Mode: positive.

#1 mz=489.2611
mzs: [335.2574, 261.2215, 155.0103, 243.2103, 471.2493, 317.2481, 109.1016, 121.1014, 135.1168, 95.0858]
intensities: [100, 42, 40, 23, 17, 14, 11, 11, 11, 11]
label: ["C21H35O3+", "C18H29O+", "C3H8O5P+", "C18H27+", "C24H40O7P+ (loss of H2O)", "C21H33O2+", "C8H13+", "C9H13+", "C10H15+", "C7H11+"]
Annotation?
Tentative composition C24H42O8P+. Class: Glycerophospholipids. Eluted at 370 s.

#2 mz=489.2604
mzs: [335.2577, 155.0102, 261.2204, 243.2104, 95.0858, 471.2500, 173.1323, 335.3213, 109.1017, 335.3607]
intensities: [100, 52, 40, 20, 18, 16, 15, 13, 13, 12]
label: ["C21H35O3+", "C3H8O5P+", "C18H29O+", "C18H27+", "C7H11+", "C24H40O7P+ (loss of H2O)", "C13H17+", null, "C8H13+", null]
Best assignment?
Tentative composition C24H42O8P+. Class: Glycerophospholipids. Eluted at 365 s.

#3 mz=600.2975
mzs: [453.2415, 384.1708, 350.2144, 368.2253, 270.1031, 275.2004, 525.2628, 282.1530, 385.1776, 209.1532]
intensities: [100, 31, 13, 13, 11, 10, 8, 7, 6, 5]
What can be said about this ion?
Tentative composition C27H47NNaO12+. Another ion of the same compound would help confirm this. Eluted at 363 s.

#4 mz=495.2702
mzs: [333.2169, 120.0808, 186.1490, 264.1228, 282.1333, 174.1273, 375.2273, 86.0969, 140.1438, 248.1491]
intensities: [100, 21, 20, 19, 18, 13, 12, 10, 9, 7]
label: ["C19H29N2O3+", "C8H10N+", "C10H20NO2+", "C14H18NO4+", "C14H20NO5+", "C12H16N+", "C21H31N2O4+", "C5H12N+", "C9H18N+", "C11H22NO5+"]
Identity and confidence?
Tentative composition C25H39N2O8+. Eluted at 362 s.

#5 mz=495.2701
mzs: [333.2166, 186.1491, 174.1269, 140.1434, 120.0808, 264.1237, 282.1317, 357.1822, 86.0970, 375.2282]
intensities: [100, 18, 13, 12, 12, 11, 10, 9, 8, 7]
label: ["C19H29N2O3+", "C10H20NO2+", null, "C9H18N+", "C8H10N+", "C14H18NO4+", null, null, "C5H12N+", "C21H31N2O4+"]
Annotation?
Tentative composition C25H39N2O8+. Eluted at 362 s.

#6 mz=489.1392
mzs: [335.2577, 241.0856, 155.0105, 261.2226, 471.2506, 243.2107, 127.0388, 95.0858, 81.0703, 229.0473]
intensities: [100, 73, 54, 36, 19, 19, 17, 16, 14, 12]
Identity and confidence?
Ion C24H25O11+, likely [M+H]+ of C24H24O11; structure open. Much of the strong signal is not assigned to this ion. Eluted at 364 s.

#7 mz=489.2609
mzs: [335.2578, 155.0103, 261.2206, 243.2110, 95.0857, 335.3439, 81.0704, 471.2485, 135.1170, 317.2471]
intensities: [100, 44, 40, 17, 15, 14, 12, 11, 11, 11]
label: ["C21H35O3+", "C3H8O5P+", "C18H29O+", "C18H27+", "C7H11+", null, "C6H9+", null, "C10H15+", "C21H33O2+"]
What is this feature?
Tentative composition C24H42O8P+. Class: Glycerophospholipids. Eluted at 368 s.

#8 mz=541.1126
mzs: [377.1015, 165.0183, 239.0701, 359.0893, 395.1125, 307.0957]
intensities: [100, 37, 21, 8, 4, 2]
label: ["C22H17O6+", "C8H5O4+", "C15H11O3+", null, null, null]
Which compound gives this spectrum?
Ion C30H21O10+, likely [M+H]+ of C30H20O10; structure open. Eluted at 365 s.

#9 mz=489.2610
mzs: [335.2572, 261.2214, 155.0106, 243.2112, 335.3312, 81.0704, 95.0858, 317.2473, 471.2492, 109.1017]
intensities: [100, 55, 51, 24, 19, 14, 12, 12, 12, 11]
label: ["C21H35O3+", "C18H29O+", "C3H8O5P+", "C18H27+", null, "C6H9+", "C7H11+", "C21H33O2+", "C24H40O7P+ (loss of H2O)", "C8H13+"]
Which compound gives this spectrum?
Tentative composition C24H42O8P+. Class: Glycerophospholipids. Eluted at 369 s.

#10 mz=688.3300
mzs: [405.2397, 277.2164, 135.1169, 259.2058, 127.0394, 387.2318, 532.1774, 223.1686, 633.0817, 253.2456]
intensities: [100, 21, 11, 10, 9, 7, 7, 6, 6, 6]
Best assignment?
Low-mass fragments fit 135.1169 C10H15+, 127.0394 C6H7O3+. Eluted at 363 s.

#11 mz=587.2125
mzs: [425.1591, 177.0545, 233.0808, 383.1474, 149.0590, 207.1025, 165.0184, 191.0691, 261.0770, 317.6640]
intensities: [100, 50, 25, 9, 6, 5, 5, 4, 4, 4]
label: [null, "C10H9O3+", "C13H13O4+", null, "C9H9O2+", "C12H15O3+", "C8H5O4+", null, null, null]
What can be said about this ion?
Tentative composition C28H36NaO12+. A better scan would help confirm this. Eluted at 362 s.

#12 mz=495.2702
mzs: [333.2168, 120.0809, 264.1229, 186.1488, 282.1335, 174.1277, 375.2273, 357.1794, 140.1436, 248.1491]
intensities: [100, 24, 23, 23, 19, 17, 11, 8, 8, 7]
label: ["C19H29N2O3+", "C8H10N+", "C14H18NO4+", "C10H20NO2+", "C14H20NO5+", "C12H16N+", "C21H31N2O4+", null, "C9H18N+", "C11H22NO5+"]
Which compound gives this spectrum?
Tentative composition C25H39N2O8+. Eluted at 361 s.

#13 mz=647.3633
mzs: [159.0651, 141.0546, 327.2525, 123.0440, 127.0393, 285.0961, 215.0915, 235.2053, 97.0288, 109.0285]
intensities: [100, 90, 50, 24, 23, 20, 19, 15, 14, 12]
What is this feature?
Low-mass fragments fit 127.0393 C6H7O3+, 109.0285 C6H5O2+, 97.0288 C5H5O2+. Eluted at 367 s.

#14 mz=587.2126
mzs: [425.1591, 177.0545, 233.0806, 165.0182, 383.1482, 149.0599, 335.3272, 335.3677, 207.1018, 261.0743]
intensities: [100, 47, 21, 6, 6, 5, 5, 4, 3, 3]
label: [null, "C10H9O3+", "C13H13O4+", "C8H5O4+", null, "C9H9O2+", null, null, null, null]
Identity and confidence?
Tentative composition C28H36NaO12+. A better scan would help confirm this. Eluted at 362 s.

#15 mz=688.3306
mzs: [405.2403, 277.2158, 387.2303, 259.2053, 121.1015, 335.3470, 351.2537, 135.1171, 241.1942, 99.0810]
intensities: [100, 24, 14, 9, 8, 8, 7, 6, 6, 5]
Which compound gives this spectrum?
Low-mass fragments fit 135.1171 C10H15+, 121.1015 C9H13+. Eluted at 358 s.

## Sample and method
Organism: Aloe vera
Instrument: Orbitrap Fusion
Material: flower
Setting: botanical garden, adult live plants
Project: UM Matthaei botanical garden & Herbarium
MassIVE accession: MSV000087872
